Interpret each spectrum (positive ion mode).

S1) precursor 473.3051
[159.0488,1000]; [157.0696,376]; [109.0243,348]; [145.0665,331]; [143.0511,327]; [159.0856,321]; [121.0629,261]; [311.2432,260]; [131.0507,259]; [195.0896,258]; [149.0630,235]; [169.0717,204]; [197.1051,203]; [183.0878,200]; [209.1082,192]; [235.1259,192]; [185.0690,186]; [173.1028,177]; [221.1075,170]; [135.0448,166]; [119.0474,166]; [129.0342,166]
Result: By mass alone: 173.1028 C6H13N4O2+, 169.0717 C6H9N4O2+. No formula scored well. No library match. Eluted at 204 s.

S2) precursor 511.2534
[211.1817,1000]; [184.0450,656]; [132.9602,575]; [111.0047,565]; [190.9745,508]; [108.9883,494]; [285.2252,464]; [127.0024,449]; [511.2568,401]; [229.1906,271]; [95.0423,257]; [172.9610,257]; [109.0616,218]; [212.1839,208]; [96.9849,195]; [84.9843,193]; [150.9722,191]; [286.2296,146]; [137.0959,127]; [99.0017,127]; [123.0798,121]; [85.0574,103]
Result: By mass alone: 137.0959 C9H13O+, 127.0024 C5H3O4+. No formula scored well. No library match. Eluted at 208 s.

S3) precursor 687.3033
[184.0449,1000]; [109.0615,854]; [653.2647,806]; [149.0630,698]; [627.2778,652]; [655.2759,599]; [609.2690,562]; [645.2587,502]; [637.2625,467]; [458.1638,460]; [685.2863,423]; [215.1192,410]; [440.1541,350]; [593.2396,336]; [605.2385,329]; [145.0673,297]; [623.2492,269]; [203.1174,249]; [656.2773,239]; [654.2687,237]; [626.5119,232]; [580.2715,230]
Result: Best ion formula, uncertain: C37H43N4O9+. This scan alone may not settle the call. Eluted at 212 s.

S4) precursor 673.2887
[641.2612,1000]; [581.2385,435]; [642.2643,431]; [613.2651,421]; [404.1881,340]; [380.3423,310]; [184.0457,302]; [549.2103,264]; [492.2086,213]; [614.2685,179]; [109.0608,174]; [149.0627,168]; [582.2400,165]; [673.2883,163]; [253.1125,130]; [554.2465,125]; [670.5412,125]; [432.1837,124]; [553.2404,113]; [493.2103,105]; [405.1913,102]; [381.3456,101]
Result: Likely formula C36H40N4O9 ([M+H]+, ion C36H41N4O9+). (p = 0.81). Eluted at 214 s.
Assigned peaks: 673.2883: C36H41N4O9+ (precursor); 641.2612: C35H37N4O8+; 613.2651: C34H37N4O7+; 581.2385: C33H33N4O6+; 553.2404: C29H35N3O8+•; 492.2086: C34H26N3O+; 404.1881: C28H24N2O+•; 184.0457: C4H10NO7+; 109.0608: C2H9N2O3+

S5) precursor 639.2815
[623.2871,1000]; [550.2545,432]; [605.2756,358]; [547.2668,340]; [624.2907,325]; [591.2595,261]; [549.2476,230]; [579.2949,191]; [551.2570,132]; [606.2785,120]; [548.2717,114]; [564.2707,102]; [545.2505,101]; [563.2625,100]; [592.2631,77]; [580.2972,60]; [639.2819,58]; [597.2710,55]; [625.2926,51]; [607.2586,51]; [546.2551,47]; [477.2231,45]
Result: Best ion formula, uncertain: C36H39N4O7+. This scan alone may not settle the call. Eluted at 219 s.

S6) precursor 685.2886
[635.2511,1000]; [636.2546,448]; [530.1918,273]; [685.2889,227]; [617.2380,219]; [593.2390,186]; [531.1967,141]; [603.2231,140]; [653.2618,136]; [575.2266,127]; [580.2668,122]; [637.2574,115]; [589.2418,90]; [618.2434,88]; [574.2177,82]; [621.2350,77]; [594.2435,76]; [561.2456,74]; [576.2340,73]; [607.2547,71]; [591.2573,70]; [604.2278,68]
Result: Likely formula C37H40N4O9 ([M+H]+, ion C37H41N4O9+). Class: Tetrapyrroles and derivatives. (p = 0.77). Eluted at 220 s.
Assigned peaks: 685.2889: C37H41N4O9+ (precursor); 653.2618: C36H37N4O8+; 635.2511: C36H35N4O7+; 621.2350: C35H33N4O7+; 617.2380: C36H33N4O6+; 607.2547: C35H35N4O6+; 603.2231: C35H31N4O6+; 593.2390: C34H33N4O6+; 576.2340: C31H34N3O8+; 575.2266: C33H35O9+; 574.2177: C31H32N3O8+; 530.1918: C29H28N3O7+

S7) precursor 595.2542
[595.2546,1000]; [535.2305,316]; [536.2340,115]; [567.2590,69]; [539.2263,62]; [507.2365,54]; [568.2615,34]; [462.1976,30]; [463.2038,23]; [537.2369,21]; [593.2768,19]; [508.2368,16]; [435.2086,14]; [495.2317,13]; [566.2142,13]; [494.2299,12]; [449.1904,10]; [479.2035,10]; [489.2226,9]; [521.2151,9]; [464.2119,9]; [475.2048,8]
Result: Mass differences fit CO to 567.2590, C2H4O2 to 535.2305. No formula scored well. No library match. Eluted at 224 s.

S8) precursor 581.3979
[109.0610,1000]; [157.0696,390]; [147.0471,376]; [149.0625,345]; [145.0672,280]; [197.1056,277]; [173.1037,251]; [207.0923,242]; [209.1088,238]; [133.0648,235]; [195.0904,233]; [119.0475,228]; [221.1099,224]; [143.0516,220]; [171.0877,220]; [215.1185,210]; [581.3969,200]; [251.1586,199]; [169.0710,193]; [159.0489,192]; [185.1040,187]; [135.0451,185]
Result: By mass alone: 173.1037 C6H13N4O2+, 171.0877 C6H11N4O2+. No formula scored well. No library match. Eluted at 229 s.

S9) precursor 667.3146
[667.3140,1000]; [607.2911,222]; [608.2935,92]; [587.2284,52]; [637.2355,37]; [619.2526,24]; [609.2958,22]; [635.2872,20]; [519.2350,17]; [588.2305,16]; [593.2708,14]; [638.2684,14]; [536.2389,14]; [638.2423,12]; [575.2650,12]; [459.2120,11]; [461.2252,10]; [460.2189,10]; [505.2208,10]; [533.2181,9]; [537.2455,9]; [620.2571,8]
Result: Best ion formula, uncertain: C38H43N4O7+. (p = 0.62). Eluted at 231 s.
Assigned peaks: 667.3140: C38H43N4O7+ (precursor); 635.2872: C37H39N4O6+; 607.2911: C36H39N4O5+; 587.2284: C35H31N4O5+; 575.2650: C35H35N4O4+; 536.2389: C29H34N3O7+; 533.2181: C32H29N4O4+; 461.2252: C36H29+

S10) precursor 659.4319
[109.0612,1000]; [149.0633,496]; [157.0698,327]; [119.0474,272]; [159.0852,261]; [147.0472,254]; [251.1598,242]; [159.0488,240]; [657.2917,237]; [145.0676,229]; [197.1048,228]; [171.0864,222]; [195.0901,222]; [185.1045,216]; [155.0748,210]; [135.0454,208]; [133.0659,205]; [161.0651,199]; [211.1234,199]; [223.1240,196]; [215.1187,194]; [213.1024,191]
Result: No formula scored well. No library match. Eluted at 231 s.

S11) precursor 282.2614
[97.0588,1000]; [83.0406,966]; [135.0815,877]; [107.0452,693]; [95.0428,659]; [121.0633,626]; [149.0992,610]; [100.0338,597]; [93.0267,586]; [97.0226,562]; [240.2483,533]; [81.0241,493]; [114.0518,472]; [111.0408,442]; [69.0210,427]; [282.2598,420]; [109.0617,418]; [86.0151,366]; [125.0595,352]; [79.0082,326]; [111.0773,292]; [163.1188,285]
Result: No formula scored well. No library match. Eluted at 233 s.

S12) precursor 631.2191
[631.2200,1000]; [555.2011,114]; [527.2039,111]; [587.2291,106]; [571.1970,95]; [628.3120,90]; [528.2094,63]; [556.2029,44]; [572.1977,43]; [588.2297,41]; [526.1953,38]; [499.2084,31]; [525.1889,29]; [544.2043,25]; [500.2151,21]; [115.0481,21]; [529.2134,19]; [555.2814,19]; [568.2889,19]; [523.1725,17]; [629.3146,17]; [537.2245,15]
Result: Likely formula C36H30N4O7 ([M+H]+, ion C36H31N4O7+). Eluted at 233 s.

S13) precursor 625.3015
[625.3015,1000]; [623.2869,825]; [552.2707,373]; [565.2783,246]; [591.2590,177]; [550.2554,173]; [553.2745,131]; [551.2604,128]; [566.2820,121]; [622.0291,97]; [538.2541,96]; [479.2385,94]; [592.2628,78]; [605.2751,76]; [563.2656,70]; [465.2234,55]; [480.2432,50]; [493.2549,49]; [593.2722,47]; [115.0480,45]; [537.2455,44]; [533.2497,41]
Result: Best ion formula, uncertain: C36H41N4O6+. This scan alone may not settle the call. Eluted at 234 s.

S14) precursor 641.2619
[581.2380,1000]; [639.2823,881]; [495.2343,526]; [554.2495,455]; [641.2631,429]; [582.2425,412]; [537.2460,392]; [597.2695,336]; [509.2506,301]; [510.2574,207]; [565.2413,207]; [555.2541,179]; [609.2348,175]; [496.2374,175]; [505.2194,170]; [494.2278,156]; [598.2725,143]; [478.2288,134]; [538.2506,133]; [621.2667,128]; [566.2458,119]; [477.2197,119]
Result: Best ion formula, uncertain: C35H37N4O8+. Eluted at 234 s.

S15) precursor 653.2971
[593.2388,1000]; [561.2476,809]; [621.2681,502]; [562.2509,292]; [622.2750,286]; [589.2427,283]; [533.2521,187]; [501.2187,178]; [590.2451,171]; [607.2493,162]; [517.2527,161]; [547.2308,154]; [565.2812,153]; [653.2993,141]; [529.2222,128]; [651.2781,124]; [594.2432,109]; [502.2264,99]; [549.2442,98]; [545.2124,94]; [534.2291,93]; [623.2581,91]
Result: Likely formula C37H40N4O7 ([M+H]+, ion C37H41N4O7+). Class: Tetrapyrroles and derivatives. This scan alone may not settle the call. (p = 0.88). Eluted at 236 s.
Assigned peaks: 653.2993: C37H41N4O7+ (precursor); 593.2388: C34H33N4O6+; 589.2427: C35H33N4O5+; 565.2812: C34H37N4O4+; 561.2476: C31H35N3O7+•; 547.2308: C30H33N3O7+•; 534.2291: C34H32NO5+; 529.2222: C32H33O7+; 502.2264: C36H28N3+; 501.2187: C33H29N2O3+
Structure candidates for C37H40N4O7 [M+H]+, most likely first: 0.07 C=Cc1c(C)c2cc3nc(c4c5nc(cc6[nH]c(cc1[nH]2)c(C)c6CC)C(C)=C5C(=O)OC4(OC)C(=O)OC)C(CCC(=O)OC)C3C; 0.03 C=Cc1c(C)c2cc3nc(c(C(=O)C(=O)OC)c4nc(cc5[nH]c(cc1[nH]2)c(C)c5CC)C(C)=C4C(=O)OC)C(CCC(=O)OC)C3C (in silico); 0.90 other

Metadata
Species: Pseudo-nitzschia multistriata
Instrument: impact HD
Preparation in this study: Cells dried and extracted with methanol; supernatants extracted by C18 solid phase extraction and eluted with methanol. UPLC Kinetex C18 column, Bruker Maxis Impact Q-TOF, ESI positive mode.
Material: cells (endometabolome)
Project: Pseudo-nitzschia multistriata
